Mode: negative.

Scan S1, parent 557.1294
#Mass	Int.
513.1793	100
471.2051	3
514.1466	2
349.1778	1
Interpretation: Best ion formula, uncertain: C27H25O13-. A better scan would help confirm this. Some main peaks are unassigned, so the spectrum may be mixed. RT = 57.1 min Collision energy 35.

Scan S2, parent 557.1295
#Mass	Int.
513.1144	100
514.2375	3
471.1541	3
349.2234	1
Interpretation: Best ion formula, uncertain: C27H25O13-. A better scan would help confirm this. Some main peaks are unassigned, so the spectrum may be mixed. RT = 57.1 min Collision energy 35.

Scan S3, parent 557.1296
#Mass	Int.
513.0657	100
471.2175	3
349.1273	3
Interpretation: C27H25O13-; most likely C27H26O13 as [M-H]-. No structure assigned. A better scan would help confirm this. Confidence 0.70. RT = 57.0 min Collision energy 35.
Assigned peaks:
- 513.0657 C24H17O13- loss of C3H8

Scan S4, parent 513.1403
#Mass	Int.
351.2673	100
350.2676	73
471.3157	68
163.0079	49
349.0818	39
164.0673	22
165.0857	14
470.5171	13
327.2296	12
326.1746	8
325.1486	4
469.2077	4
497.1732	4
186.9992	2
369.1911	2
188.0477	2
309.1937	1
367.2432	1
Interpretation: Composition C26H25O11-; not identified further. A better scan would help confirm this. Some main peaks are unassigned, so the spectrum may be mixed. RT = 57.1 min Collision energy 35.

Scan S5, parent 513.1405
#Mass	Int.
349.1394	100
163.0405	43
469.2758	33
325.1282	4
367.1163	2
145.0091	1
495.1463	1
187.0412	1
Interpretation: Composition C26H25O11-; not identified further. A better scan would help confirm this. Some main peaks are unassigned, so the spectrum may be mixed. RT = 57.0 min Collision energy 35.

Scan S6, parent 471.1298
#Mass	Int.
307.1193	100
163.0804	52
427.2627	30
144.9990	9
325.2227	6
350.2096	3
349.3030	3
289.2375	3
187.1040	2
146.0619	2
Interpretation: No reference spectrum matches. Candidate ion formulas, none certain: C16H29N2O10P2- 0.57. Top candidate: [M-H]- of C16H30N2O10P2. RT = 56.9 min Collision energy 35.

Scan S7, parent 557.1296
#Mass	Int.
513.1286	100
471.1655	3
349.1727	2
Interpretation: Best ion formula, uncertain: C27H25O13-. A better scan would help confirm this. Some main peaks are unassigned, so the spectrum may be mixed. RT = 57.1 min Collision energy 35.

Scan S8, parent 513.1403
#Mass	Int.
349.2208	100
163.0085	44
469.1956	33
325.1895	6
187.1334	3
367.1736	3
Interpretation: Composition C26H25O11-; not identified further. A better scan would help confirm this. Some main peaks are unassigned, so the spectrum may be mixed. RT = 57.1 min Collision energy 35.

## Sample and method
Listed for the study as a whole: Petroselinum crispum, blank sample
Instrument: LTQ-FT (Thermo Fisher Scientific)
This injection: tissue: shoot; cultivar: Paramount; organism: Petroselinum crispum; treatment: greenhouse grown, 34S labeled
Project: LC-MS analysis of parsley
